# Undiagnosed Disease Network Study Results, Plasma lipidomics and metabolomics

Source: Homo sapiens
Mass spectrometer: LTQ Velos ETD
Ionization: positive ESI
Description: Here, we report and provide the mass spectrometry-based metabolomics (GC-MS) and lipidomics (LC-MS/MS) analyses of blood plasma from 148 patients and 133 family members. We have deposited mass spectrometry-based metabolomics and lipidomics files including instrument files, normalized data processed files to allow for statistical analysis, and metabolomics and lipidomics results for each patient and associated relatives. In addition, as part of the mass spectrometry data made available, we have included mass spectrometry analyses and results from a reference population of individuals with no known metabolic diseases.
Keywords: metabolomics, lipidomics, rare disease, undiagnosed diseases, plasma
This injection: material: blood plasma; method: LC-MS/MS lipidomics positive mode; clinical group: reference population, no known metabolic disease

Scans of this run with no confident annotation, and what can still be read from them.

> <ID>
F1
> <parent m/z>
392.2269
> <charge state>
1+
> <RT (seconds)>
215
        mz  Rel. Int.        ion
   97.0644       1000   C6H9O+
   99.0436        931  C5H7O2+
  101.0593        408  C5H9O2+
  113.0595        877  C6H9O2+
  115.0750        521 C6H11O2+
  123.0799        287  C8H11O+
  127.0750        340 C7H11O2+
  131.0699        342 C6H11O3+
  141.0919        292
  157.0854        275 C8H13O3+
-> Tentative composition C18H34NO8+. Confidence 0.64.

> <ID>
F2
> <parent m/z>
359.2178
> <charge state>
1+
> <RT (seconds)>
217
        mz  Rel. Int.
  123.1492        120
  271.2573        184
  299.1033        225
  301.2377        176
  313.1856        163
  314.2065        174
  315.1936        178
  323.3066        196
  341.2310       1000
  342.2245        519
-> Tentative composition C20H32NaO4+.

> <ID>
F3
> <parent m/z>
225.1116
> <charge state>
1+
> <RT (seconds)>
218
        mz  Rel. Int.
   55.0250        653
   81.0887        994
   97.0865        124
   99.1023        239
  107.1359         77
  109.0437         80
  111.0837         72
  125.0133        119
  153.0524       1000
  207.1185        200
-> Composition C12H17O4+; not identified further. This scan alone may not settle the call. Some main peaks are unassigned, so the spectrum may be mixed.

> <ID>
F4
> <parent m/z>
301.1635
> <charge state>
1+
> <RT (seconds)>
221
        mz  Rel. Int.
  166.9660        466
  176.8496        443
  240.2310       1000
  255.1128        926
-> Tentative composition C15H25O6+. This ion alone may not settle the call.

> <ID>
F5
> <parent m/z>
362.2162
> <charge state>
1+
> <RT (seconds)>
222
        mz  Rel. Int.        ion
   95.0849        170   C7H11+
   97.0643        648   C6H9O+
   99.0436       1000  C5H7O2+
  101.0593        453  C5H9O2+
  111.0802        176  C7H11O+
  113.0594        814  C6H9O2+
  115.0750        390 C6H11O2+
  123.0802        252  C8H11O+
  131.0704        274 C6H11O3+
  157.0855        242 C8H13O3+
-> C17H32NO7+; most likely C17H28O7 as [M+NH4]+. No structure assigned. Confidence 0.78.

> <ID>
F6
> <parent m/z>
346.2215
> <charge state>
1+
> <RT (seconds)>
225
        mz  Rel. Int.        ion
   97.0643        300   C6H9O+
   99.0435        161  C5H7O2+
  101.0591        132  C5H9O2+
  109.0642         83   C7H9O+
  111.0801        169  C7H11O+
  113.0593       1000  C6H9O2+
  115.0751         92 C6H11O2+
  123.0794        146  C8H11O+
  169.0858        100 C9H13O3+ (loss of C8H19NO3)
  311.1449         87
-> C17H32NO6+; most likely C17H28O6 as [M+NH4]+. No structure assigned. Confidence 0.74.

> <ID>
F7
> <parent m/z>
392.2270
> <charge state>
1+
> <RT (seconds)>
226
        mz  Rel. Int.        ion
   97.0643        952   C6H9O+
   99.0437       1000  C5H7O2+
  101.0590        441  C5H9O2+
  111.0802        302  C7H11O+
  113.0596        786  C6H9O2+
  115.0752        580 C6H11O2+
  123.0803        365  C8H11O+
  127.0751        244 C7H11O2+
  131.0701        223 C6H11O3+
  141.0900        243 C8H13O2+
-> Tentative composition C18H34NO8+. Confidence 0.64.

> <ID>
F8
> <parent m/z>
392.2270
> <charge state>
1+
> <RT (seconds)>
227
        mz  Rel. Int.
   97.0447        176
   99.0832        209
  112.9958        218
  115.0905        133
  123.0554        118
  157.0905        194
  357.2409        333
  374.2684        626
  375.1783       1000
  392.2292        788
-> Tentative composition C18H34NO8+. This scan alone may not settle the call. Some main peaks are unassigned, so the spectrum may be mixed.

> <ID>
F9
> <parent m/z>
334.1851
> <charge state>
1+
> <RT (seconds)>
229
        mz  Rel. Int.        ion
   95.0851        299   C7H11+
   97.0644       1000   C6H9O+
   99.0435        902  C5H7O2+
  101.0591        537  C5H9O2+
  113.0591        714  C6H9O2+
  115.0745        655 C6H11O2+
  123.0798        293  C8H11O+
  131.0696        545 C6H11O3+
  169.0860        590 C9H13O3+ (loss of C6H15NO4)
  185.1531        717 C11H21O2+ (loss of C4H7NO5)
-> C15H28NO7+; most likely C15H24O7 as [M+NH4]+. No structure assigned. This scan alone may not settle the call. Confidence 0.75.

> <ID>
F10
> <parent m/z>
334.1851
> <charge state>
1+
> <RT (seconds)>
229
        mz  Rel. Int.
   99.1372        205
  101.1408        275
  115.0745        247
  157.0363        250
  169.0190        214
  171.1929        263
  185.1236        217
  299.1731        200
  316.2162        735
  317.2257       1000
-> Composition C15H28NO7+; not identified further. This scan alone may not settle the call. Some main peaks are unassigned, so the spectrum may be mixed.

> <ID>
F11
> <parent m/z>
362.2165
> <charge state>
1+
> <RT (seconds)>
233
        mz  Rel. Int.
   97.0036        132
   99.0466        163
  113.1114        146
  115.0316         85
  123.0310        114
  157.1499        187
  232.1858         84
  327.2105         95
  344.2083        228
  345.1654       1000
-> Composition C17H32NO7+; not identified further. This scan alone may not settle the call. Some main peaks are unassigned, so the spectrum may be mixed.

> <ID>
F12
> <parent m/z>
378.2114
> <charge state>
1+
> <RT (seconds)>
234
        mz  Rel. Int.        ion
   97.0643        624   C6H9O+
   99.0436       1000  C5H7O2+
  101.0593        431  C5H9O2+
  113.0593        393  C6H9O2+
  115.0752        672 C6H11O2+
  123.0803        341  C8H11O+
  131.0700        440 C6H11O3+
  141.0908        474 C8H13O2+
  142.0985        346
  256.8896        665
-> Tentative composition C17H32NO8+. This scan alone may not settle the call. Confidence 0.74.

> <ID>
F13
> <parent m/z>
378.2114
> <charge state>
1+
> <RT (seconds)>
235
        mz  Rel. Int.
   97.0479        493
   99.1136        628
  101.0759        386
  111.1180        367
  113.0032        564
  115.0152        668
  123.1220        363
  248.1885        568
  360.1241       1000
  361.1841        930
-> Tentative composition C17H32NO8+. This scan alone may not settle the call.

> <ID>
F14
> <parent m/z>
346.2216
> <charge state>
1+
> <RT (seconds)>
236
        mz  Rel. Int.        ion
   97.0644        284   C6H9O+
   99.0436        307  C5H7O2+
  101.0590        123  C5H9O2+
  111.0442        109  C6H7O2+
  111.0800        168  C7H11O+
  113.0593       1000  C6H9O2+
  115.0748        107 C6H11O2+
  123.0799        142  C8H11O+
  137.0963         81  C9H13O+
  169.0860        112 C9H13O3+ (loss of C8H19NO3)
-> C17H32NO6+; most likely C17H28O6 as [M+NH4]+. No structure assigned. Confidence 0.74.

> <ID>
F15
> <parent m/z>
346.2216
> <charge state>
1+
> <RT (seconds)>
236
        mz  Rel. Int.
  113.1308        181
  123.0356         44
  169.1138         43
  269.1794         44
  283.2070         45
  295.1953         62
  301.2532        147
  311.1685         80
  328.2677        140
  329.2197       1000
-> Composition C17H32NO6+; not identified further. This scan alone may not settle the call. Confidence 0.94.
